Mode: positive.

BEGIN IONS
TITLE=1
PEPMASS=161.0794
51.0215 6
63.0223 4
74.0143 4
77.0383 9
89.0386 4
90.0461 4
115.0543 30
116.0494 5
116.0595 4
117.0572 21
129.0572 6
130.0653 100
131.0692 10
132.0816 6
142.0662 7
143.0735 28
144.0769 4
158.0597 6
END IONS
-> Unassigned. Eluted at 269 s.

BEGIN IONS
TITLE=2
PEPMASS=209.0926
60.0553 19
69.0683 15
70.0649 100 C4H8N+
74.0228 12 C2H4NO2+
84.0466 11
84.0801 29 C5H10N+
84.9602 13
85.0831 12
86.0963 12
91.0564 15
94.0631 13
120.9522 13
136.0752 11 C8H10NO+ loss of C2H3NO2
137.0590 13 C8H9O2+ loss of C2H4N2O
137.0701 12 C7H9N2O+ loss of C3H4O2
146.0586 11
147.0585 14
166.9592 13
END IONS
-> Likely formula C10H12N2O3 ([M+H]+, ion C10H13N2O3+). This scan alone may not settle the call. Eluted at 272 s.

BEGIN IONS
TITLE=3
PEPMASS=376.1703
56.0489 22 C3H6N+
60.0448 16 C2H6NO+
69.0693 18 C5H9+
72.0802 36 C4H10N+
74.0606 16 C3H8NO+
84.0435 100 C4H6NO+
86.0955 86 C5H12N+
102.0552 41 C4H8NO2+
118.0863 58 C5H12NO2+
129.1043 20
143.1195 13
171.0768 47 C7H11N2O3+
173.0902 16
183.1134 35 C9H15N2O2+
195.0788 23 C12H9N3+•
201.1228 17 C9H17N2O3+
228.0889 20 C13H12N2O2+•
229.1180 27 C10H17N2O4+
END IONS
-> Best ion formula, uncertain: C15H26N3O8+. Eluted at 274 s.
Candidates for C15H25N3O8 [M+H]+, with the chance of each: Glu-Glu-Val, CC(C)C(NC(=O)C(CCC(=O)O)NC(=O)C(N)CCC(=O)O)C(=O)O (0.15); Glu-Val-Glu, CC(C)C(NC(=O)C(N)CCC(=O)O)C(=O)NC(CCC(=O)O)C(=O)O (0.06); Glu-Asp-Ile, CCC(C)C(NC(=O)C(CC(=O)O)NC(=O)C(N)CCC(=O)O)C(=O)O (0.05); Glu-Asp-Leu, CC(C)CC(NC(=O)C(CC(=O)O)NC(=O)C(N)CCC(=O)O)C(=O)O (0.05); Leu-Asp-Glu, CC(C)CC(N)C(=O)NC(CC(=O)O)C(=O)NC(CCC(=O)O)C(=O)O (0.04); something else (0.65)

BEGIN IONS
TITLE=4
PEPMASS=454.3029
70.0651 90 C4H8N+
84.0799 17 C5H10N+
86.0956 41 C5H12N+
87.0985 16
91.0538 14 C7H7+
123.9820 14
129.1027 14 C6H13N2O+
132.1033 14
147.1134 13 C6H15N2O2+
183.1504 20
189.1226 25 C8H17N2O3+
194.0284 14
211.1442 26 C11H19N2O2+
244.1645 30 C11H22N3O3+
249.0925 14 C17H13O2+
324.1608 14
341.2175 100 C16H29N4O4+
454.3019 45 C22H40N5O5+ (precursor)
END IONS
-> Best ion formula, uncertain: C22H40N5O5+. Eluted at 276 s.

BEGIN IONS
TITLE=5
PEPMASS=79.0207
46.9943 6 CH3S+ loss of CH4O
48.9737 4 HOS+ loss of C2H6
60.9732 3
61.0101 10 C2H5S+ loss of H2O
62.0180 10
62.9895 5 CH3OS+ loss of CH4
63.9972 100
79.0205 48 C2H7OS+ (precursor)
END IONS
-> Likely Dimethyl sulfoxide, C[S+](C)[O-] (C2H6OS, [M+H]+). Eluted at 277 s.
Candidates for C2H6OS [M+H]+, with the chance of each: Dimethyl sulfoxide, C[S+](C)[O-] (0.78); something else (0.22)

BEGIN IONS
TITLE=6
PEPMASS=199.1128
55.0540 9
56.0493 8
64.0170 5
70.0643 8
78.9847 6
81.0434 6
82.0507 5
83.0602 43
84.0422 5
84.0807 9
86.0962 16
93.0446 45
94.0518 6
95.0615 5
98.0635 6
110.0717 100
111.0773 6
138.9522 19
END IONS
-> By mass alone: 55.0540 C4H7+. Eluted at 277 s.

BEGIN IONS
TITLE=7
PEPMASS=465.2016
56.0488 57 C3H6N+
70.0644 43 C4H8N+
74.0594 100 C3H8NO+
84.0431 31
84.0798 31
86.0942 28
102.0541 25
120.0459 36
125.0713 36 C6H9N2O+
148.0421 23 C5H10NO2S+
175.0870 18 C10H11N2O+
185.0918 25 C8H13N2O3+
187.1079 18 C8H15N2O3+
245.0959 23
246.0791 21 C10H16NO4S+
249.0927 24 C12H15N3OS+•
268.1278 22 C12H18N3O4+
332.1255 23 C16H18N3O5+
END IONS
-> Likely formula C18H32N4O8S ([M+H]+, ion C18H33N4O8S+). This scan alone may not settle the call. Eluted at 277 s.
Candidates for C18H32N4O8S [M+H]+, with the chance of each: CC(O)C(N)C(=O)NC(C(=O)NC(CCS(C)=O)C(=O)N1CCCC1C(=O)O)C(C)O (in silico) (0.11); something else (0.89)

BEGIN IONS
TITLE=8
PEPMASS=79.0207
46.9939 18
47.9655 6
48.9733 9 HOS+ loss of C2H6
61.0104 26 C2H5S+ loss of H2O
62.0172 8
62.9887 15
63.9972 100
79.0208 48 C2H7OS+ (precursor)
END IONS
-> Best ion formula, uncertain: C2H7OS+. The call may need more than this one scan. Eluted at 278 s.

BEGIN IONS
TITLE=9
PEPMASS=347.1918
69.0696 27 C5H9+
74.0599 16 C3H8NO+
84.0436 32 C4H6NO+
86.0961 100 C5H12N+
102.0543 9 C4H8NO2+
112.0765 7 C6H10NO+
130.0495 8 C5H8NO3+
140.0716 8 C7H10NO2+
183.1127 8 C9H15N2O2+
199.0715 13 C8H11N2O4+
200.0554 10 C8H10NO5+
203.1040 18
211.1061 10
216.0975 17 C8H14N3O4+
217.0817 21 C8H13N2O5+
228.1334 8 C10H18N3O3+
229.1176 13 C10H17N2O4+
234.1087 19 C8H16N3O5+
END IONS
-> Tentatively Ile-Asn-Thr, CCC(C)C(N)C(=O)NC(CC(N)=O)C(=O)NC(C(=O)O)C(C)O or a related isomer (C14H26N4O6, [M+H]+). Eluted at 278 s.
Candidates for C14H26N4O6 [M+H]+, with the chance of each: Ile-Asn-Thr, CCC(C)C(N)C(=O)NC(CC(N)=O)C(=O)NC(C(=O)O)C(C)O (0.38); something else (0.62)

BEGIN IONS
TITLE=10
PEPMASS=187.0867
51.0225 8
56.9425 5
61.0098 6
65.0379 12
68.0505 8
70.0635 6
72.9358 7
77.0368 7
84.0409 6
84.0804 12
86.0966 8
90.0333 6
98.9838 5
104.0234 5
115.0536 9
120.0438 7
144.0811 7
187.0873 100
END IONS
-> Best ion formula, uncertain: C11H11N2O+. Eluted at 281 s.

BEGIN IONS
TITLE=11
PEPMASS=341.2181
70.0650 100 C4H8N+
71.0691 13
84.0446 18 C4H6NO+
84.0786 12
86.0958 16 C5H12N+
110.0718 23 C5H8N3+
126.0549 10 C6H8NO2+
135.0340 10
147.1145 24
196.0619 10
211.0578 10 C8H9N3O4+•
224.1577 11
230.1155 15
232.0390 11
238.1129 13
245.1633 15
272.1612 12 C12H22N3O4+ loss of C4H7N
341.2210 19 C16H29N4O4+ (precursor)
END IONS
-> Tentatively prolylprolyllysine, NCCCCC(NC(=O)C1CCCN1C(=O)C1CCCN1)C(=O)O or a related isomer (C16H28N4O4, [M+H]+). Eluted at 281 s.
Candidates for C16H28N4O4 [M+H]+, with the chance of each: prolylprolyllysine, NCCCCC(NC(=O)C1CCCN1C(=O)C1CCCN1)C(=O)O (0.43); Pro-Lys-Pro, NCCCCC(NC(=O)C1CCCN1)C(=O)N1CCCC1C(=O)O (0.07); Lys-Pro-Pro, NCCCCC(N)C(=O)N1CCCC1C(=O)N1CCCC1C(=O)O (0.04); something else (0.46)

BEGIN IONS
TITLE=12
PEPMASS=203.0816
67.0527 6
77.0389 16 C6H5+
86.0949 7
100.0760 10
105.0482 13
114.0907 7
115.0757 7
130.0656 17 C9H8N+ loss of C2H3NO2
132.0457 6
140.0508 6
145.0653 7 C10H9O+ loss of CH2N2O
155.0600 8 C10H7N2+ loss of CH4O2
156.1367 10
157.1457 6
158.0604 6 C10H8NO+ loss of CH3NO
185.0710 100 C11H9N2O+ loss of H2O
186.0736 19
203.0811 26 C11H11N2O2+ (precursor)
END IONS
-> Tentatively Vasicinone, O=c1c2ccccc2nc2n1CCC2O (C11H10N2O2, [M+H]+). Eluted at 282 s.
Candidates for C11H10N2O2 [M+H]+, with the chance of each: Vasicinone, O=c1c2ccccc2nc2n1CCC2O (0.58); something else (0.42)

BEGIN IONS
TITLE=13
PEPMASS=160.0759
77.0378 3 C6H5+ loss of C4H5NO
89.0385 2 C7H5+ loss of C3H5NO
90.0466 2
103.0544 2 C8H7+ loss of C2H3NO
105.0452 1
115.0549 6 C9H7+ loss of CH3NO
116.0489 2 C8H6N+ loss of C2H4O
116.0623 1
117.0571 6 C8H7N+•
118.0659 1
128.0499 2 C9H6N+ loss of CH4O
130.0657 24 C9H8N+ loss of CH2O
131.0703 2
132.0811 16 C9H10N+ loss of CO
142.0669 4
143.0743 3
144.0754 1
160.0758 100 C10H10NO+ (precursor)
END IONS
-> Tentatively quinolin-4-ylmethanol, OCc1ccnc2ccccc12 (C10H9NO, [M+H]+). Likely class: Quinolines and derivatives. Eluted at 282 s.
Candidates for C10H9NO [M+H]+, with the chance of each: quinolin-4-ylmethanol, OCc1ccnc2ccccc12 (0.60); something else (0.40)

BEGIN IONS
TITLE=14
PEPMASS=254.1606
70.0640 20
72.0798 6
98.0608 8 C5H8NO+
122.0973 3
125.0713 9 C6H9N2O+
167.1198 10
168.1207 3
194.1277 10
195.1130 100 C10H15N2O2+ loss of CH5N3
196.1163 6
197.1280 5 C10H17N2O2+ loss of CH3N3
237.1356 4 C11H17N4O2+ loss of NH3
254.1614 28 C11H20N5O2+ (precursor)
END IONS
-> Tentatively Verpacamide A, NC(N)=NCCCC1NC(=O)C2CCCN2C1=O or a related isomer (C11H19N5O2, [M+H]+). Eluted at 285 s.
Candidates for C11H19N5O2 [M+H]+, with the chance of each: Verpacamide A, NC(N)=NCCCC1NC(=O)C2CCCN2C1=O (0.56); something else (0.44)

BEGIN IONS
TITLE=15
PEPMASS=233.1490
57.0336 10 C3H5O+
58.0631 12
74.0591 100 C3H8NO+
84.0428 11
84.0816 20 C5H10N+
85.0845 8
86.0977 8
92.0571 8
130.0486 10
132.1031 27
145.0660 8
167.1026 8 C5H15N2O4+ loss of C5H6
168.9245 7
174.0653 8
187.0871 14
196.8987 9
197.0891 8
215.1369 10
END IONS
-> Likely formula C10H20N2O4 ([M+H]+, ion C10H21N2O4+). Eluted at 287 s.

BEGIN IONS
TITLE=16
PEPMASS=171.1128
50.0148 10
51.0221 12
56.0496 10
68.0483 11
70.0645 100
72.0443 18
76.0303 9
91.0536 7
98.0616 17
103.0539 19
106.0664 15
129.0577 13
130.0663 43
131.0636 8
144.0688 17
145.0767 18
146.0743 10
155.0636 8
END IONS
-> Likely formula C8H14N2O2 ([M+H]+, ion C8H15N2O2+). Eluted at 287 s.

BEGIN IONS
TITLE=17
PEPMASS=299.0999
53.0383 11 C4H5+
70.0642 23 C4H8N+
81.0709 10 C6H9+
86.0961 88 C5H12N+
88.0383 13
103.0542 22 C8H7+
105.0720 13
126.0927 12
130.0862 11 C6H12NO2+
155.1182 22 C8H15N2O+
162.0967 15
172.0963 19 C8H14NO3+
173.1283 60 C8H17N2O2+
201.1248 100
202.1287 16
234.1120 24
262.1035 25
280.1180 10
END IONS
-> Likely formula C9H19N2O7P ([M+H]+, ion C9H20N2O7P+). Likely class: Carboxylic acids and derivatives. This scan alone may not settle the call. Eluted at 288 s.

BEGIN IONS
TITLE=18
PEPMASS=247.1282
53.0380 15 C4H5+
55.0532 13
70.0288 28 C3H4NO+
82.0640 12
84.0798 21
85.0831 14
86.0959 100 C5H12N+
88.0393 44 C3H6NO2+
113.1072 22 C6H13N2+
116.0703 14 C5H10NO2+
124.0356 14
132.1033 55
141.1020 62 C7H13N2O+
144.1045 13
166.0873 32 C9H12NO2+ loss of CH7NO3
183.1163 14
187.1057 19
201.1243 21 C9H17N2O3+ loss of CH2O2
END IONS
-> Likely formula C10H18N2O5 ([M+H]+, ion C10H19N2O5+). Eluted at 289 s.
Candidates for C10H18N2O5 [M+H]+, with the chance of each: aspartylleucine, CC(C)CC(NC(=O)C(N)CC(=O)O)C(=O)O (0.30); Asp-Ile, CCC(C)C(NC(=O)C(N)CC(=O)O)C(=O)O (0.08); beta-Aspartylleucine, CC(C)CC(NC(=O)CC(N)C(=O)O)C(=O)O (0.03); something else (0.59)

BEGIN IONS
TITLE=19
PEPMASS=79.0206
46.9945 7 CH3S+ loss of CH4O
48.9726 5
61.0097 10
62.0177 8
62.9892 5 CH3OS+ loss of CH4
63.9972 100
64.9994 3
79.0206 73 C2H7OS+ (precursor)
END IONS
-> Likely Dimethyl sulfoxide, C[S+](C)[O-] (C2H6OS, [M+H]+). Eluted at 290 s.
Candidates for C2H6OS [M+H]+, with the chance of each: Dimethyl sulfoxide, C[S+](C)[O-] (0.78); something else (0.22)

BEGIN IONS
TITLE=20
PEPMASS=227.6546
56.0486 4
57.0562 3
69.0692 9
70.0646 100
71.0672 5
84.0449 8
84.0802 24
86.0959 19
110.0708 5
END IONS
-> Unknown. Eluted at 290 s.

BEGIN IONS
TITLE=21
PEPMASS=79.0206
46.9940 7
48.9732 3
61.0100 15 C2H5S+ loss of H2O
62.0181 7
63.9972 100
79.0205 63 C2H7OS+ (precursor)
END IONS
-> Likely Dimethyl sulfoxide, C[S+](C)[O-] (C2H6OS, [M+H]+). Eluted at 290 s.
Candidates for C2H6OS [M+H]+, with the chance of each: Dimethyl sulfoxide, C[S+](C)[O-] (0.78); something else (0.22)

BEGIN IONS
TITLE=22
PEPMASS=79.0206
46.9935 5
61.0101 14 C2H5S+ loss of H2O
62.0187 3
63.9970 100
79.0208 48 C2H7OS+ (precursor)
END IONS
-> Likely Dimethyl sulfoxide, C[S+](C)[O-] (C2H6OS, [M+H]+). Eluted at 291 s.
Candidates for C2H6OS [M+H]+, with the chance of each: Dimethyl sulfoxide, C[S+](C)[O-] (0.78); something else (0.22)

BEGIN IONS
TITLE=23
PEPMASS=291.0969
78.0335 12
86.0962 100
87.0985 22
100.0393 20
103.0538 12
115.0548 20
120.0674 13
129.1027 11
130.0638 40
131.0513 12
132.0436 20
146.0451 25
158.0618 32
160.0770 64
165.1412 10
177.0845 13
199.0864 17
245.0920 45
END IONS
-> Best ion formula, uncertain: C14H15N2O5+. This scan alone may not settle the call. Eluted at 294 s.

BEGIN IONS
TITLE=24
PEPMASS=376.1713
70.0640 16
72.0808 62 C4H10N+
84.0439 100 C4H6NO+
84.0803 21 C5H10N+
86.0955 44 C5H12N+
94.0671 14
102.0547 35 C4H8NO2+
116.0712 11 C5H10NO2+
118.0873 44 C5H12NO2+
129.1022 16 C6H13N2O+
167.0816 30 C8H11N2O2+
168.0656 11 C8H10NO3+
183.1120 27 C9H15N2O2+
195.0768 19 C9H11N2O3+
213.0878 18 C9H13N2O4+
229.1193 23 C10H17N2O4+
231.0973 44 C9H15N2O5+
241.0833 28 C10H13N2O5+
END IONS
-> Tentatively Glu-Glu-Val, CC(C)C(NC(=O)C(CCC(=O)O)NC(=O)C(N)CCC(=O)O)C(=O)O or a related isomer (C15H25N3O8, [M+H]+). Eluted at 298 s.
Candidates for C15H25N3O8 [M+H]+, with the chance of each: Glu-Glu-Val, CC(C)C(NC(=O)C(CCC(=O)O)NC(=O)C(N)CCC(=O)O)C(=O)O (0.43); something else (0.57)

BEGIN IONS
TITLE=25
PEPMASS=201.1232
60.0437 36 C2H6NO+
86.0091 6
86.0958 100 C5H12N+
87.0563 6 C3H7N2O+
87.0991 7
89.0044 6
108.0476 5
110.0719 17
111.0753 13
114.0908 5 C6H12NO+ loss of C3H5NO2
126.0908 12 C7H12NO+ loss of C2H5NO2
128.1055 11
130.0667 12
159.0939 6
166.0607 6
173.1271 23
182.1083 6
201.1232 11 C9H17N2O3+ (precursor)
END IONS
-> Likely formula C9H16N2O3 ([M+H]+, ion C9H17N2O3+). This scan alone may not settle the call. Eluted at 298 s.
Candidates, with the chance of each: CC(C)CC1N=C(O)C(CO)N=C1O as [M+H]+ (0.30); Cyclo-(Ile-Ser), CCC(C)C1NC(=O)C(CO)NC1=O as [M+H]+ (0.13); Serylleucine, CC(C)CC(NC(=O)C(N)CO)C(=O)O as [M+H-H2O]+ (0.04); something else (0.53)

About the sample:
Sample origin: Pseudomonas aeruginosa
Instrument: timsTOF Pro
Preparation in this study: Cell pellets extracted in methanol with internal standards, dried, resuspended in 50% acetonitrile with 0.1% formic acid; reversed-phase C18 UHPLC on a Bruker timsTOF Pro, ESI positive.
Sample metadata: medium: LB medium; extract: methanol; method: reversed-phase C18 LC-MS, ESI positive, timsTOF Pro; time: grown to OD600 about 2; strain: isolate ZG316717; material: bacterial cell pellet
Title: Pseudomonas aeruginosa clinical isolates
Tags: Pseudomonas aeruginosa
